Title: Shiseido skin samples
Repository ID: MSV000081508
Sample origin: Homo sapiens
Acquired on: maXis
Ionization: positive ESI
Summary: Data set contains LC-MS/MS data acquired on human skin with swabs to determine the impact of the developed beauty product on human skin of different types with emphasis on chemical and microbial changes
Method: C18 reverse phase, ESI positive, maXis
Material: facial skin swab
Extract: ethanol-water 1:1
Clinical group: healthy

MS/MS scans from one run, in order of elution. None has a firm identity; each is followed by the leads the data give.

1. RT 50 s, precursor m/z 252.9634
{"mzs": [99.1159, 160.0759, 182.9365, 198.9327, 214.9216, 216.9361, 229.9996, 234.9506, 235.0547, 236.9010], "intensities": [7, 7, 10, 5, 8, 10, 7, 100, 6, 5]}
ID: Likely inorganic or metal-containing ion. Estimated probability 0.80.

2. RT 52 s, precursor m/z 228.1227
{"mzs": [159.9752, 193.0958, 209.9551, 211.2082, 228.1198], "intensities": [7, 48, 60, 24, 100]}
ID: Composition C9H19NNaO4+; not identified further. This ion alone may not settle the call. Much of the strong signal is not assigned to this ion.

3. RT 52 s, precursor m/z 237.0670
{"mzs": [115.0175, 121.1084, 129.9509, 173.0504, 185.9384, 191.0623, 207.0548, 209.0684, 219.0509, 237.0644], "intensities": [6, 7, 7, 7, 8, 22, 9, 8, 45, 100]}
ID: Best ion formula, uncertain: C14H9N2O2+. This scan alone may not settle the call.

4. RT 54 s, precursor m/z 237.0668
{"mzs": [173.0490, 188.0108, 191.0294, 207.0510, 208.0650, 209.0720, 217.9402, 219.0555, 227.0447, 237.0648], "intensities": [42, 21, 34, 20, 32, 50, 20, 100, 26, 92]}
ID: Best ion formula, uncertain: C14H9N2O2+. Estimated probability 0.75.
Fragment ions: 209.0720 C13H9N2O+; 237.0648 C14H9N2O2+ precursor
Chance of each structure for C14H8N2O2 [M+H]+: Quinolactacide, O=C1c2c([nH]c3ccccc3c2=O)-c2cccn21, p=0.29; none of these, p=0.71

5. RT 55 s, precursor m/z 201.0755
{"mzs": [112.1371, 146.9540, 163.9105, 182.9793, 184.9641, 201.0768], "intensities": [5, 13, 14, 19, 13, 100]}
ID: Likely inorganic or metal-containing ion. This scan alone may not settle the call. Estimated probability 0.78.

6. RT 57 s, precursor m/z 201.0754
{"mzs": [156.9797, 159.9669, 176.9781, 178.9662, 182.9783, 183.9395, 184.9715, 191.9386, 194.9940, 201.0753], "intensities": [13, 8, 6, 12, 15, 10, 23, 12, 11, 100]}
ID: Likely inorganic or metal-containing ion. This scan alone may not settle the call. Estimated probability 0.78.

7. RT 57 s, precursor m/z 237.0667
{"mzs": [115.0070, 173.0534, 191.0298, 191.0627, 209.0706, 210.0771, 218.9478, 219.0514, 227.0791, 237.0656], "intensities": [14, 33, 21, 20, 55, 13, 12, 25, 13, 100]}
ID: Composition C14H9N2O2+; not identified further. This scan alone may not settle the call.

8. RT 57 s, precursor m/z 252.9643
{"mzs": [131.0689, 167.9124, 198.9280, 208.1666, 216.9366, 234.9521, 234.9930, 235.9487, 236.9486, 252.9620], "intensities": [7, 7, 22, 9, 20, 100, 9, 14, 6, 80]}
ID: Likely inorganic or metal-containing ion. Estimated probability 0.80.

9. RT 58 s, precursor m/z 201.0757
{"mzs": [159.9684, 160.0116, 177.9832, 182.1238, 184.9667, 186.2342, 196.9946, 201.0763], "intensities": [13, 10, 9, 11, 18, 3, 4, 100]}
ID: Likely inorganic or metal-containing ion. This scan alone may not settle the call. Estimated probability 0.78.

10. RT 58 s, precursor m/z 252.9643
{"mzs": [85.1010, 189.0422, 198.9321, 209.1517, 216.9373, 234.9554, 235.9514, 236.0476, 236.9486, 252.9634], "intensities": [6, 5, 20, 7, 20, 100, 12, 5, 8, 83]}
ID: Likely inorganic or metal-containing ion. Estimated probability 0.80.

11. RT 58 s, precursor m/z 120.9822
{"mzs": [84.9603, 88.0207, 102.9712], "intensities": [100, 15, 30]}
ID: Likely calcium adduct ion: CaCH5O4+. This scan alone may not settle the call. Estimated probability 0.78.

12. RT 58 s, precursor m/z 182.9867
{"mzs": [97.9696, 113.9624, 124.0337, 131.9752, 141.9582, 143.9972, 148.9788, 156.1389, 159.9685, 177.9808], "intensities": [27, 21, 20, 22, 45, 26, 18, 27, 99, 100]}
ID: Likely inorganic or metal-containing ion. Estimated probability 0.80.

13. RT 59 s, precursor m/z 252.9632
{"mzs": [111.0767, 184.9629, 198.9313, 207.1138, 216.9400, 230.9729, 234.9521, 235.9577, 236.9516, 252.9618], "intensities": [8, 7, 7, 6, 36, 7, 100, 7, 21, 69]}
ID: Likely inorganic or metal-containing ion. Estimated probability 0.80.

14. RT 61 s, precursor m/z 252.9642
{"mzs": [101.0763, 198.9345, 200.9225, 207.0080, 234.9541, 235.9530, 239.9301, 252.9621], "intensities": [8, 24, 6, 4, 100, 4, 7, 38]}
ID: Likely inorganic or metal-containing ion. This scan alone may not settle the call. Estimated probability 0.78.

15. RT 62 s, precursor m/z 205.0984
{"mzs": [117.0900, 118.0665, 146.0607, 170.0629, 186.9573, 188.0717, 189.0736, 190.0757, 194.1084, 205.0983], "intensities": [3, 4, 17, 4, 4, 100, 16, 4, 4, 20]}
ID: Likely Tryptophan, NC(Cc1c[nH]c2ccccc12)C(=O)O (C11H12N2O2, [M+H]+). Estimated probability 0.82.
Fragment ions: 118.0665 C8H8N+ from *c1c[nH]c2ccccc12; 146.0607 C9H8NO+; 188.0717 C11H10NO2+; 205.0983 C11H13N2O2+ precursor
Chance of each structure for C11H12N2O2 [M+H]+: Tryptophan, NC(Cc1c[nH]c2ccccc12)C(=O)O, p=0.82; none of these, p=0.18

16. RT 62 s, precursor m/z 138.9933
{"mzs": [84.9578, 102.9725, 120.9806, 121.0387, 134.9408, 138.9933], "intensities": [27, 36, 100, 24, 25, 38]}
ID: Likely calcium adduct ion: CaCH7O5+. Estimated probability 0.79.

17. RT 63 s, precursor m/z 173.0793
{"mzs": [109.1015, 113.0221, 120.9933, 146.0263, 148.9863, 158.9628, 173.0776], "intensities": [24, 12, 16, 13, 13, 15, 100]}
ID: Best ion formula, uncertain: C6H14NaO4+. This ion alone may not settle the call.

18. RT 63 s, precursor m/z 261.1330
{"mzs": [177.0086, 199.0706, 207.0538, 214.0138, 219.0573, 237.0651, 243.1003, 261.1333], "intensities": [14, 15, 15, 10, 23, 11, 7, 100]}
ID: Best ion formula, uncertain: C10H22NaO6+. This ion alone may not settle the call.

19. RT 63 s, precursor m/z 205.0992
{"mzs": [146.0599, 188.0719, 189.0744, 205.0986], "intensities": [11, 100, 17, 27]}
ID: [M+H]+ of C11H12N2O2; best candidate, uncertain: Tryptophan, NC(Cc1c[nH]c2ccccc12)C(=O)O. This scan alone may not settle the call. Estimated probability 0.68.
Fragment ions: 146.0599 C9H8NO+; 188.0719 C11H10NO2+; 205.0986 C11H13N2O2+ precursor
Chance of each structure for C11H12N2O2 [M+H]+: Tryptophan, NC(Cc1c[nH]c2ccccc12)C(=O)O, p=0.68; none of these, p=0.32

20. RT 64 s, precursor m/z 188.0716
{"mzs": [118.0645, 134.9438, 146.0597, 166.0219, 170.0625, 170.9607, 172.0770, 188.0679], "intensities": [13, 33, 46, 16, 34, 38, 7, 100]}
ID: Losses from the precursor: H2O to 170.0625, C2H2O to 146.0597. No confident formula. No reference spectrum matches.

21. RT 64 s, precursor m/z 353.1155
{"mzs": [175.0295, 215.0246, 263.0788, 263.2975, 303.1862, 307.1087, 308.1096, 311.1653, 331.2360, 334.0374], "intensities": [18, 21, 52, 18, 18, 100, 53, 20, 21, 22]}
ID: Best ion formula, uncertain: C19H17N2O5+. This scan alone may not settle the call. Much of the strong signal is not assigned to this ion.

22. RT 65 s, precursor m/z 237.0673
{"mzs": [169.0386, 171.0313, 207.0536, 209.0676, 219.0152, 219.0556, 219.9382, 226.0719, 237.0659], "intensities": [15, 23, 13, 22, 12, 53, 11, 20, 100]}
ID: Best ion formula, uncertain: C14H9N2O2+. This scan alone may not settle the call. Estimated probability 0.82.
Fragment ions: 207.0536 C13H7N2O+; 237.0659 C14H9N2O2+ precursor

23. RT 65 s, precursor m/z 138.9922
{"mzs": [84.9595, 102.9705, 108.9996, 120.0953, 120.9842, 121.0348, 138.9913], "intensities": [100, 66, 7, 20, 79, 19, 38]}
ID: Likely calcium adduct ion: CaCH7O5+. Estimated probability 0.79.

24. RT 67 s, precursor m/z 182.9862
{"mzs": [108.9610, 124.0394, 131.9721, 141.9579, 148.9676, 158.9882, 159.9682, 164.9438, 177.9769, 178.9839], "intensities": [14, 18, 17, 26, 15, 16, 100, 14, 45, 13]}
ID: Likely inorganic or metal-containing ion. Estimated probability 0.80.

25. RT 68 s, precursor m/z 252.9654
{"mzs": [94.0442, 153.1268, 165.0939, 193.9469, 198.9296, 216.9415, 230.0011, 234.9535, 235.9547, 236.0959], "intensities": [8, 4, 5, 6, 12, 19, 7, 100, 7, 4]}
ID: Likely inorganic or metal-containing ion. Estimated probability 0.80.

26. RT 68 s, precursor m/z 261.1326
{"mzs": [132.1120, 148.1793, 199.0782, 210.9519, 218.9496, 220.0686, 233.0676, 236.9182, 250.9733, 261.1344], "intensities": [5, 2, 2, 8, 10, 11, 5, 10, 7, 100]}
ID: Best ion formula, uncertain: C10H22NaO6+. This ion alone may not settle the call.

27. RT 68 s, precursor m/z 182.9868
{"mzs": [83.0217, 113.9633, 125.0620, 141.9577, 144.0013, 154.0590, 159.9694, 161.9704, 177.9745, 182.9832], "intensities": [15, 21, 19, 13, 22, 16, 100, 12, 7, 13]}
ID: Likely inorganic or metal-containing ion. This scan alone may not settle the call. Estimated probability 0.78.

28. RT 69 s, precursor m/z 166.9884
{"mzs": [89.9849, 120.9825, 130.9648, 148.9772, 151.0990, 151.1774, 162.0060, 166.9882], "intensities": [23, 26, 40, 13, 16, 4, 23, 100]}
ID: Likely inorganic or metal-containing ion. This scan alone may not settle the call. Estimated probability 0.71.

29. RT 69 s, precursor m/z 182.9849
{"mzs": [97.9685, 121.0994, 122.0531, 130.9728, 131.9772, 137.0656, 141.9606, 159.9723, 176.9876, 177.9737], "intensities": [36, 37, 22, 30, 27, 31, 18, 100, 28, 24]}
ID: Likely inorganic or metal-containing ion. This scan alone may not settle the call. Estimated probability 0.77.

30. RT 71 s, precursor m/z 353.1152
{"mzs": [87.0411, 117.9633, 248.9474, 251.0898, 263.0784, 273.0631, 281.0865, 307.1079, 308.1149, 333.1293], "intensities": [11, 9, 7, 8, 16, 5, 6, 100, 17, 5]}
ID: Best ion formula, uncertain: C19H17N2O5+. This scan alone may not settle the call. Estimated probability 0.73.
Fragment ions: 307.1079 C18H15N2O3+

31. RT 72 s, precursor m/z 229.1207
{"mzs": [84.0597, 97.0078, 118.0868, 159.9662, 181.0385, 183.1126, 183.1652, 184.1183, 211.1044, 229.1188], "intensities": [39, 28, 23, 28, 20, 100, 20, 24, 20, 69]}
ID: Composition C10H17N2O4+; not identified further. This scan alone may not settle the call.

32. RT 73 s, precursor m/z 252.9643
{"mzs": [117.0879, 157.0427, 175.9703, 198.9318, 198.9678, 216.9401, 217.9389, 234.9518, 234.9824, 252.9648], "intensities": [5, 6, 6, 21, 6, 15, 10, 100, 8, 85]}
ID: Likely inorganic or metal-containing ion. Estimated probability 0.80.

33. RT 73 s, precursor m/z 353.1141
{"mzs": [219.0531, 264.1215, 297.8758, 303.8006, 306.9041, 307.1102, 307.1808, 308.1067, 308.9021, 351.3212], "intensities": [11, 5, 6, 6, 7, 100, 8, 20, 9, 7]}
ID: Best ion formula, uncertain: C19H17N2O5+. This scan alone may not settle the call. Estimated probability 0.77.
Fragment ions: 307.1102 C18H15N2O3+

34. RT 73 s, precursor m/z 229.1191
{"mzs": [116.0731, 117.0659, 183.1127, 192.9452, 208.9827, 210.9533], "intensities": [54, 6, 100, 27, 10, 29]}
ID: Composition C10H17N2O4+; not identified further. This scan alone may not settle the call.
